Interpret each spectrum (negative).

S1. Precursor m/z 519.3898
473.3842:100[C27H53O6- (loss of CH2O2)] 474.3886:49 475.3975:13
Interpretation: Composition C28H55O8-; not identified further. A better scan would help confirm this. Observed at 9.7 min.

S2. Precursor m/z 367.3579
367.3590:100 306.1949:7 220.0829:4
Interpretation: Composition C24H47O2-; not identified further. A better scan would help confirm this. Observed at 10.0 min.

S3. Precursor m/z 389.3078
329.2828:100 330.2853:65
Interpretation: Ion formula probably C25H41O3-. A better scan would help confirm this. Observed at 9.6 min.

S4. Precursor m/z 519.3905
473.3840:100[C27H53O6- (loss of CH2O2)] 474.3854:54 475.3915:9
Interpretation: Composition C28H55O8-; not identified further. A better scan would help confirm this. Observed at 9.9 min.

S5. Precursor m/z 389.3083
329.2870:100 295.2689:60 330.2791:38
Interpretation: Composition C25H41O3-; not identified further. A better scan would help confirm this. Observed at 9.7 min.

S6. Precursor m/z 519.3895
473.3870:100[C27H53O6- (loss of CH2O2)] 474.3873:35 475.3982:15
Interpretation: Ion formula probably C28H55O8-. Observed at 9.7 min.

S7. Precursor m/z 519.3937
473.3847:100[C27H53O6- (loss of CH2O2)] 474.3853:41
Interpretation: Ion formula probably C28H55O8-. Observed at 10.0 min.

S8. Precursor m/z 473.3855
473.3852:100[C27H53O6- (precursor)] 219.0877:10[C9H15O6-] 207.0280:10
Interpretation: Ion formula probably C27H53O6-. This ion alone may not settle the call. Observed at 9.9 min.

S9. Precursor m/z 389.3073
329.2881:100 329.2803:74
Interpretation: Composition C25H41O3-; not identified further. A better scan would help confirm this. Observed at 9.9 min.

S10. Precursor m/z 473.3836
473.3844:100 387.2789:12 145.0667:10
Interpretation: Ion formula probably C27H53O6-. This ion alone may not settle the call. Observed at 9.7 min.

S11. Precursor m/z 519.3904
473.3842:100[C27H53O6- (loss of CH2O2)] 474.3863:35 126.9058:9
Interpretation: Ion formula probably C28H55O8-. Observed at 9.8 min.

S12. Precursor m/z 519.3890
473.3855:100[C27H53O6- (loss of CH2O2)] 474.3884:59 475.3816:14
Interpretation: Composition C28H55O8-; not identified further. A better scan would help confirm this. Observed at 9.9 min.

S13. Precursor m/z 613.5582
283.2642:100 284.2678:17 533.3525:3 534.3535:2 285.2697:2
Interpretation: Formula candidates: C41H73O3-, score 0.47. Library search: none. Observed at 9.9 min.

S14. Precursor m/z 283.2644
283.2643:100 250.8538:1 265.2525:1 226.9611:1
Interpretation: Composition C18H35O2-; not identified further. A better scan would help confirm this. Observed at 9.9 min.

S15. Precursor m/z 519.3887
473.3859:100[C27H53O6- (loss of CH2O2)] 474.3800:20 475.3925:8
Interpretation: Ion formula probably C28H55O8-. A better scan would help confirm this. Observed at 9.8 min.

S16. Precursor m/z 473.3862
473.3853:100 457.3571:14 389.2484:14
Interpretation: Ion formula probably C27H53O6-. This ion alone may not settle the call. Observed at 9.8 min.

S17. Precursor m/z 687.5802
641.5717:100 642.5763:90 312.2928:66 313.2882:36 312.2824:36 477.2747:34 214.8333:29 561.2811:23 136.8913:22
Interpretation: Ion formula probably C40H79O8-. A better scan would help confirm this. The spectrum may be mixed. Observed at 9.9 min.

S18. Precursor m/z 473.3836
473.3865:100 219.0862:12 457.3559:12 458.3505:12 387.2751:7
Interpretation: Ion formula probably C27H53O6-. This ion alone may not settle the call. Observed at 9.7 min.

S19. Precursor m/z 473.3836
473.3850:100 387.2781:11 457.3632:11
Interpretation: Ion formula probably C27H53O6-. This ion alone may not settle the call. Observed at 9.8 min.

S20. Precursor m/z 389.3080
329.2849:100[C23H37O- (loss of C2H4O2)] 330.2922:51[C23H38O-•]
Interpretation: Composition C25H41O3-; not identified further. A better scan would help confirm this. Observed at 9.8 min.
Structure candidates for C23H38O [M+CH3COO]-, most likely first: 3-heptadec-7-enylphenol, CCCCCCCCCC=CCCCCCCc1cccc(O)c1, p=16%; none of these, p=84%

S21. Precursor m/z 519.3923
473.3852:100[C27H53O6- (loss of CH2O2)] 474.3861:66 475.3871:14
Interpretation: Composition C28H55O8-; not identified further. A better scan would help confirm this. Observed at 10.0 min.

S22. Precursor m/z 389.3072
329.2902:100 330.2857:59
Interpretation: Composition C25H41O3-; not identified further. A better scan would help confirm this. Some main peaks are unassigned, so the spectrum may be mixed. Observed at 9.8 min.

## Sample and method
Acquired on: Bruker timsTOF
Study design: Seasonal survey of the red alga Asparagopsis taxiformis at Mediterranean sites, linking metabolite profiles to season and seawater temperature. Extracts of gametophytes were separated into crude and vacuum liquid chromatography fractions and profiled by LC-MS/MS.
Run type: blank
Dataset: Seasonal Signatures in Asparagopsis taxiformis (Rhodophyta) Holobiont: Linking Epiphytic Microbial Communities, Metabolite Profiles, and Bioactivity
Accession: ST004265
